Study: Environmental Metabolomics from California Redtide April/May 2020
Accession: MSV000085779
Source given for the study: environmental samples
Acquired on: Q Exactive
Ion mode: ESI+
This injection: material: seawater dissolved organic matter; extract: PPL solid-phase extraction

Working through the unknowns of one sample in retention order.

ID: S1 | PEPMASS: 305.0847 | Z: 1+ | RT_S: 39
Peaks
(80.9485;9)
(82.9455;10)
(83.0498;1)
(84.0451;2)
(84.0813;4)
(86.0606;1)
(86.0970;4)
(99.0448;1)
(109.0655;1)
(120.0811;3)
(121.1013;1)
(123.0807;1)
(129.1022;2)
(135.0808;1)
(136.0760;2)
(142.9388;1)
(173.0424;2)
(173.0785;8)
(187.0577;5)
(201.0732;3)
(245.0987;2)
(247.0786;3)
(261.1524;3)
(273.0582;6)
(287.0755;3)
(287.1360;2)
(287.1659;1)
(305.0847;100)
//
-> Losses from the precursor: H2O to 287.0755, CH4O to 273.0582, C5H8O4 to 173.0424. Small ions: 109.0655 C7H9O+, 86.0970 C5H12N+, 86.0606 C4H8NO+, 84.0813 C5H10N+.

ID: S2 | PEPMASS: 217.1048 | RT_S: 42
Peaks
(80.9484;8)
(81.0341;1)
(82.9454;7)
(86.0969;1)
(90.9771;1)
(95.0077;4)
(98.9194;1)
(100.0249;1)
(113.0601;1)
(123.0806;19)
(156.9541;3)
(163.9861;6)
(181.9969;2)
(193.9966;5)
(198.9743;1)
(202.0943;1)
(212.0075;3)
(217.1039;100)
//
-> Reads as inorganic or metal-containing ion. A better scan would help confirm this.

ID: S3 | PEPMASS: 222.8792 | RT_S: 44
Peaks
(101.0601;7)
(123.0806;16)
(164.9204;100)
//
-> Not annotated.

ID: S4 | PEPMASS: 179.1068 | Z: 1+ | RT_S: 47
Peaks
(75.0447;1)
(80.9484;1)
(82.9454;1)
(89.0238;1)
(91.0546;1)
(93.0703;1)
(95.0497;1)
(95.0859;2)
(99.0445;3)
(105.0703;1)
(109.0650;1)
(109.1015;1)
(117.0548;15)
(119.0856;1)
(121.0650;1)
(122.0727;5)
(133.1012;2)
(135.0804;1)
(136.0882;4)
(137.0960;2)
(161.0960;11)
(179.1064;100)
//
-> Likely formula C11H14O2 ([M+H]+, ion C11H15O2+).
Assigned peaks: 179.1064 C11H15O2+ (precursor); 161.0960 C11H13O+ (H2O lost); 136.0882 C9H12O+•; 122.0727 C8H10O+•; 121.0650 C8H9O+ (C3H6O lost); 119.0856 C9H11+ (C2H4O2 lost); 109.1015 C8H13+ (C3H2O2 lost); 109.0650 C7H9O+ (C4H6O lost); 105.0703 C8H9+ (C3H6O2 lost); 99.0445 C5H7O2+ (C6H8 lost); 95.0859 C7H11+ (C4H4O2 lost); 95.0497 C6H7O+ (C5H8O lost); 93.0703 C7H9+ (C4H6O2 lost); 75.0447 C3H7O2+ (C8H8 lost)
Ranked candidates for C11H14O2 [M+H]+: CC12CCC(=O)C=C1CCCC2=O: 0.09; 4,7a-dimethyl-2,3,6,7-tetrahydroindene-1,5-dione, CC1=C2CCC(=O)C2(C)CCC1=O: 0.04; 5-acetyl-4,6,6-trimethylcyclohexa-2,4-dien-1-one, CC(=O)C1=C(C)C=CC(=O)C1(C)C: 0.03; something else: 0.84

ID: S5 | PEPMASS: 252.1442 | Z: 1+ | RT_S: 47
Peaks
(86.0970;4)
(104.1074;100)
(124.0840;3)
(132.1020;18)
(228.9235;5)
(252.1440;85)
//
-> Likely formula C10H22NO6 ([M]+, ion C10H22NO6+).
Assigned peaks: 252.1440 C10H22NO6+ (precursor); 132.1020 C6H14NO2+ (C4H8O4 lost); 104.1074 C5H14NO+ (C5H8O5 lost)
Ranked candidates for C10H22NO6 [M]+: C[N+](C)(C)CCOC(=O)C(O)C(O)C(O)CO (in silico): 0.20; something else: 0.80

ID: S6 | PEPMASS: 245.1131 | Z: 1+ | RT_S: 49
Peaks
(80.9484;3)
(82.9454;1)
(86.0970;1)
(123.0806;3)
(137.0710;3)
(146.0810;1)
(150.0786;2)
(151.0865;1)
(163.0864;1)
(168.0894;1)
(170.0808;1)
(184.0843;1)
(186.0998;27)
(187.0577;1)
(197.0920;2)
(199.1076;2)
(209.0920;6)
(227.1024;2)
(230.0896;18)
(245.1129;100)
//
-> Likely Palythine, COC1=C(NCC(=O)O)CC(O)(CO)CC1=N (C10H16N2O5, [M+H]+).
Assigned peaks: 245.1129 C10H17N2O5+ (precursor); 230.0896 C9H14N2O5+•; 227.1024 C10H15N2O4+ (H2O lost); 209.0920 C10H13N2O3+ (2 H2O lost); 199.1076 C9H15N2O3+ (CH2O2 lost); 197.0920 C9H13N2O3+ (CH4O2 lost); 151.0865 C8H11N2O+ (C2H6O4 lost); 137.0710 C7H9N2O+ (C3H8O4 lost)
Ranked candidates for C10H16N2O5 [M+H]+: Palythine, COC1=C(NCC(=O)O)CC(O)(CO)CC1=N: 0.79; something else: 0.21

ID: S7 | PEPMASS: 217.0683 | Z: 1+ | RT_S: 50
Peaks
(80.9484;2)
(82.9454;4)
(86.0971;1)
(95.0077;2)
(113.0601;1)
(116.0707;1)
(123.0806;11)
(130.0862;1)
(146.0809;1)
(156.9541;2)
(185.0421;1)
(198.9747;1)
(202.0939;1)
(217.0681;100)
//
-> Best ion formula, uncertain: C7H14NaO6+. A better scan would help confirm this.

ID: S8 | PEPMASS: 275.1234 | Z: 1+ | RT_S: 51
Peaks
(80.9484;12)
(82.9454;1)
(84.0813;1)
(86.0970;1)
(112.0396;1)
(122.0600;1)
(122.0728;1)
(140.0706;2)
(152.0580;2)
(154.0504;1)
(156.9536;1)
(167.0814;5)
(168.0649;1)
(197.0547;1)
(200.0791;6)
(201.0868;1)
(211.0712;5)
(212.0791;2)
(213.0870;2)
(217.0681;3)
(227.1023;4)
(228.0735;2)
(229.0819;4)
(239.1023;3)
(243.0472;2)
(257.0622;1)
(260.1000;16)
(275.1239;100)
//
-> Likely formula C11H18N2O6 ([M+H]+, ion C11H19N2O6+). A better scan would help confirm this.
Assigned peaks: 275.1239 C11H19N2O6+ (precursor); 260.1000 C10H16N2O6+•; 239.1023 C11H15N2O4+ (2 H2O lost); 229.0819 C9H13N2O5+ (C2H6O lost); 228.0735 C9H12N2O5+•; 227.1023 C10H15N2O4+ (CH4O2 lost); 213.0870 C9H13N2O4+ (C2H6O2 lost); 212.0791 C9H12N2O4+•; 211.0712 C9H11N2O4+ (C2H8O2 lost); 201.0868 C8H13N2O4+ (C3H6O2 lost); 200.0791 C8H12N2O4+•; 168.0649 C8H10NO3+ (C3H9NO3 lost); 167.0814 C8H11N2O2+ (C3H8O4 lost); 154.0504 C7H8NO3+ (C4H11NO3 lost); 152.0580 C7H8N2O2+•; 140.0706 C7H10NO2+ (C4H9NO4 lost); 122.0600 C7H8NO+ (C4H11NO5 lost); 112.0396 C5H6NO2+ (C6H13NO4 lost); 86.0970 C5H12N+ (C6H7NO6 lost); 84.0813 C5H10N+ (C6H9NO6 lost)

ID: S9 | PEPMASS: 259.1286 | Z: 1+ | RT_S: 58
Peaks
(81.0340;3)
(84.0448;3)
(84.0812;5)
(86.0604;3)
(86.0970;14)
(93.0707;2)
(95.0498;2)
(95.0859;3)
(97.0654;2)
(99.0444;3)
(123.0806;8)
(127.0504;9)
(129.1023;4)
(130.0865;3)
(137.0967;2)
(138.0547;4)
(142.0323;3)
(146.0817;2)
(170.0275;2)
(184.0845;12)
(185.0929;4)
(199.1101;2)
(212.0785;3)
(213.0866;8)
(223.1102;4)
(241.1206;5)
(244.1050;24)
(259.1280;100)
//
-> Likely formula C11H18N2O5 ([M+H]+, ion C11H19N2O5+).
Assigned peaks: 259.1280 C11H19N2O5+ (precursor); 244.1050 C10H16N2O5+•; 213.0866 C9H13N2O4+ (C2H6O lost); 185.0929 C8H13N2O3+ (C3H6O2 lost); 184.0845 C8H12N2O3+•; 146.0817 C6H12NO3+ (C5H7NO2 lost); 138.0547 C7H8NO2+ (C4H11NO3 lost); 130.0865 C6H12NO2+ (C5H7NO3 lost); 129.1023 C6H13N2O+ (C5H6O4 lost); 127.0504 C5H7N2O2+ (C6H12O3 lost); 99.0444 C5H7O2+ (C6H12N2O3 lost); 97.0654 C6H9O+ (C5H10N2O4 lost); 95.0859 C7H11+ (C4H8N2O5 lost); 95.0498 C6H7O+ (C5H12N2O4 lost); 93.0707 C7H9+ (C4H10N2O5 lost); 86.0970 C5H12N+ (C6H7NO5 lost); 86.0604 C4H8NO+ (C7H11NO4 lost); 84.0812 C5H10N+ (C6H9NO5 lost); 84.0448 C4H6NO+ (C7H13NO4 lost); 81.0340 C5H5O+ (C6H14N2O4 lost)

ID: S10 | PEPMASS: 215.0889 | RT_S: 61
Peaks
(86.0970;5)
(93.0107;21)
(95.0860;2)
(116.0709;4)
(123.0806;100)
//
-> Ranked ion formulas (unconfirmed): C8H16NaO5+ 0.15.

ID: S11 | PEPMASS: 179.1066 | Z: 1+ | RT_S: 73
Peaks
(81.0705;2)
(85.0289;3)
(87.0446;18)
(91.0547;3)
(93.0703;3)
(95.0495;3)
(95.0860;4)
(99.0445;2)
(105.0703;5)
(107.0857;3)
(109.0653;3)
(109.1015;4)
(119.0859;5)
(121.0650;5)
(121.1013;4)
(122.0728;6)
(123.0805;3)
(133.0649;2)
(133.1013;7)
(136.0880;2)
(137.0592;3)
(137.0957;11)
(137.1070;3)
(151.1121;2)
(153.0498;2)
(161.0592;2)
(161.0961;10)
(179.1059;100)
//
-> Likely formula C11H14O2 ([M+H]+, ion C11H15O2+).
Assigned peaks: 179.1059 C11H15O2+ (precursor); 161.0961 C11H13O+ (H2O lost); 151.1121 C10H15O+ (CO lost); 137.0592 C8H9O2+ (C3H6 lost); 136.0880 C9H12O+•; 133.0649 C9H9O+ (C2H6O lost); 122.0728 C8H10O+•; 121.0650 C8H9O+ (C3H6O lost); 119.0859 C9H11+ (C2H4O2 lost); 109.1015 C8H13+ (C3H2O2 lost); 109.0653 C7H9O+ (C4H6O lost); 107.0857 C8H11+ (C3H4O2 lost); 105.0703 C8H9+ (C3H6O2 lost); 99.0445 C5H7O2+ (C6H8 lost); 95.0860 C7H11+ (C4H4O2 lost); 95.0495 C6H7O+ (C5H8O lost); 93.0703 C7H9+ (C4H6O2 lost); 91.0547 C7H7+ (C4H8O2 lost); 87.0446 C4H7O2+ (C7H8 lost); 85.0289 C4H5O2+ (C7H10 lost); 81.0705 C6H9+ (C5H6O2 lost)
Ranked candidates for C11H14O2 [M+H]+: 3-acetyl-2,4,4-trimethylcyclohexa-2,5-dien-1-one, CC(=O)C1=C(C)C(=O)C=CC1(C)C: 0.16; 2,6-dimethyl-6-(2-oxopropyl)cyclohexa-2,4-dien-1-one, CC(=O)CC1(C)C=CC=C(C)C1=O: 0.10; 5-acetyl-4,6,6-trimethylcyclohexa-2,4-dien-1-one, CC(=O)C1=C(C)C=CC(=O)C1(C)C: 0.07; something else: 0.67

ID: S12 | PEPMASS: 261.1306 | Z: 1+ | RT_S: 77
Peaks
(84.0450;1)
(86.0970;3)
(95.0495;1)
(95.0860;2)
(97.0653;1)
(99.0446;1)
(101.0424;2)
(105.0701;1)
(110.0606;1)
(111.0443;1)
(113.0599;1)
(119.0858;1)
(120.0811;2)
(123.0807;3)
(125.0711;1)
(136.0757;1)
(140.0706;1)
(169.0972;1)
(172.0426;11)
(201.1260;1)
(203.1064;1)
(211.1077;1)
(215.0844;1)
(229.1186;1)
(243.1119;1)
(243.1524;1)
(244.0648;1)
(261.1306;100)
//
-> Small ions: 169.0972 C8H13N2O2+, 140.0706 C7H10NO2+, 136.0757 C8H10NO+, 125.0711 C6H9N2O+, 120.0811 C8H10N+, 119.0858 C9H11+, 105.0701 C8H9+, 97.0653 C6H9O+, 95.0860 C7H11+, 95.0495 C6H7O+.

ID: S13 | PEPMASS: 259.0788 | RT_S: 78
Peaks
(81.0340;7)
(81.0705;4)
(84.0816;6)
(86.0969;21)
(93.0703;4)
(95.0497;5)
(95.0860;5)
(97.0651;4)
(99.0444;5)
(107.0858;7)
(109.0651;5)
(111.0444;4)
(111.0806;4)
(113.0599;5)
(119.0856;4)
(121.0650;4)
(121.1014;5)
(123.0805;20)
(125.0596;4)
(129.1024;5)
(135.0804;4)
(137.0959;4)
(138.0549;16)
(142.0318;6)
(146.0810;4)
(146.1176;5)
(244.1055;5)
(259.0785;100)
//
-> Small ions: 138.0549 C7H8NO2+, 121.0650 C8H9O+, 119.0856 C9H11+, 113.0599 C6H9O2+, 109.0651 C7H9O+, 107.0858 C8H11+, 99.0444 C5H7O2+, 97.0651 C6H9O+, 95.0860 C7H11+, 95.0497 C6H7O+, 93.0703 C7H9+, 81.0705 C6H9+, 81.0340 C5H5O+.

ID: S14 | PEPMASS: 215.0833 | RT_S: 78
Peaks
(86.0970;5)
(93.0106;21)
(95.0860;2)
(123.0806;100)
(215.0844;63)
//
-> Ranked ion formulas (unconfirmed): C11H16ClO2+ 0.43.

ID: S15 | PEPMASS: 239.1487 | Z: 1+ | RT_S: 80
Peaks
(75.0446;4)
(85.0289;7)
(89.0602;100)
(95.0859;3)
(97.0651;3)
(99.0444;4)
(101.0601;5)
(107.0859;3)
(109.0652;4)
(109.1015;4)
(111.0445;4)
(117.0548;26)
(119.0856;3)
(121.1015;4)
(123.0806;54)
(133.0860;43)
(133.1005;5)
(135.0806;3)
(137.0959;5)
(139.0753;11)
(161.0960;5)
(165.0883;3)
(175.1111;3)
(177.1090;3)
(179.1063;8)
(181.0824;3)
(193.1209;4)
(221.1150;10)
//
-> [M+H]+ of C10H22O6; best candidate, uncertain: pentaethylene glycol, OCCOCCOCCOCCOCCO.
Assigned peaks: 139.0753 C8H11O2+ (C2H12O4 lost); 117.0548 C5H9O3+ (C5H14O3 lost); 109.1015 C8H13+ (C2H10O6 lost); 109.0652 C7H9O+ (C3H14O5 lost); 101.0601 C5H9O2+ (C5H14O4 lost); 89.0602 C4H9O2+ (C6H14O4 lost); 85.0289 C4H5O2+ (C6H18O4 lost)
Ranked candidates for C10H22O6 [M+H]+: pentaethylene glycol, OCCOCCOCCOCCOCCO: 0.60; something else: 0.40

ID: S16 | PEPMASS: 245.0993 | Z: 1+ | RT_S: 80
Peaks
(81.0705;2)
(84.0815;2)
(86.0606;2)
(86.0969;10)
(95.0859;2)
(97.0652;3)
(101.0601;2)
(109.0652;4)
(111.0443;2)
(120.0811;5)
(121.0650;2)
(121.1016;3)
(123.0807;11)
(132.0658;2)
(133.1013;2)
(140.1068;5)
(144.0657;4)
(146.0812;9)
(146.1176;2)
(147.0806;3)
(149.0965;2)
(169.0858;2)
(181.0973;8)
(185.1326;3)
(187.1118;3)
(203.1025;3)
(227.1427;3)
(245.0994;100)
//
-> Small ions: 140.1068 C8H14NO+, 121.0650 C8H9O+, 120.0811 C8H10N+, 109.0652 C7H9O+, 101.0601 C5H9O2+, 95.0859 C7H11+.

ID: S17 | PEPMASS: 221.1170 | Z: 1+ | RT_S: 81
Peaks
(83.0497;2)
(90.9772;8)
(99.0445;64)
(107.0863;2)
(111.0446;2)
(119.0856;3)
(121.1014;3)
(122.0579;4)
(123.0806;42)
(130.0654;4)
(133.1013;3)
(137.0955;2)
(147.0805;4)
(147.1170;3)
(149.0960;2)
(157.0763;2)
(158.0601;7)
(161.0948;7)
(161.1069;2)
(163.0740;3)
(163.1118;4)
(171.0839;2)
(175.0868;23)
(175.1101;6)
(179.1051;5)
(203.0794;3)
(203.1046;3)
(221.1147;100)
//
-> Small ions: 163.1118 C11H15O+, 99.0445 C5H7O2+.

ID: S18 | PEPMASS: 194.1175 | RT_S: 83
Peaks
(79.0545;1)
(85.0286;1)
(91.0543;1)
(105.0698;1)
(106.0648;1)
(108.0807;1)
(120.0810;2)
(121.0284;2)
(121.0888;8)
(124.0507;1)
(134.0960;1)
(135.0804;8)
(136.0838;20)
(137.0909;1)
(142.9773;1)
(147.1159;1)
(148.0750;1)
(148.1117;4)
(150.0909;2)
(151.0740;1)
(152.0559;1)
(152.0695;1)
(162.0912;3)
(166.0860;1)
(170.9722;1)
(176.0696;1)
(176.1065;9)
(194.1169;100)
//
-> Likely formula C11H15NO2 ([M+H]+, ion C11H16NO2+).
Assigned peaks: 194.1169 C11H16NO2+ (precursor); 176.1065 C11H14NO+ (H2O lost); 166.0860 C9H12NO2+ (C2H4 lost); 162.0912 C10H12NO+ (CH4O lost); 150.0909 C9H12NO+ (C2H4O lost); 148.1117 C10H14N+ (CH2O2 lost); 148.0750 C9H10NO+ (C2H6O lost); 134.0960 C9H12N+ (C2H4O2 lost); 121.0284 C7H5O2+ (C4H11N lost); 120.0810 C8H10N+ (C3H6O2 lost); 106.0648 C7H8N+ (C4H8O2 lost); 91.0543 C7H7+ (C4H9NO2 lost)

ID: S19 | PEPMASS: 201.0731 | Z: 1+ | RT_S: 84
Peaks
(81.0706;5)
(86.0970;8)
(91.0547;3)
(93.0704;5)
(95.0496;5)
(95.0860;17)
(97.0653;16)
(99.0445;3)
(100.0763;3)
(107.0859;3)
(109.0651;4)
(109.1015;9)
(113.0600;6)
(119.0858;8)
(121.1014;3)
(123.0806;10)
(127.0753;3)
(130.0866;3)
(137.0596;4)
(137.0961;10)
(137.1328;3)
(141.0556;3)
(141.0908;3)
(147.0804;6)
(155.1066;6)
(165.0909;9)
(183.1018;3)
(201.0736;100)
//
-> Small ions: 91.0547 C7H7+.
